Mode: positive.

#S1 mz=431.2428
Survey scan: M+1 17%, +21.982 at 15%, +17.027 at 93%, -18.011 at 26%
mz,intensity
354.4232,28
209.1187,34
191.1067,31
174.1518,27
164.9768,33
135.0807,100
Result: Tentative composition C25H35O6+. Confidence 0.85. RT 4.2 min.
Structure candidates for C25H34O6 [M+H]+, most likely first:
CCCCOCC(=O)COc1ccc(C(C)(C)c2ccc(OCC(O)CO)cc2)cc1, p=0.11
none of these, p=0.89
Peaks:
m/z 135.0807 C9H11O+
m/z 191.1067 C12H15O2+
m/z 209.1187 C12H17O3+

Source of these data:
Organism: Homo sapiens
MS platform: Thermo Scientific Q Exactive Orbitrap
Clinical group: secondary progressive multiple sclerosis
Method: lipidomics positive mode
Material: cerebrospinal fluid
Treatment: intracerebroventricular transplantation of allogeneic neural stem cells
Time: 12 months after transplantation
Sample: time group: FU12
Study: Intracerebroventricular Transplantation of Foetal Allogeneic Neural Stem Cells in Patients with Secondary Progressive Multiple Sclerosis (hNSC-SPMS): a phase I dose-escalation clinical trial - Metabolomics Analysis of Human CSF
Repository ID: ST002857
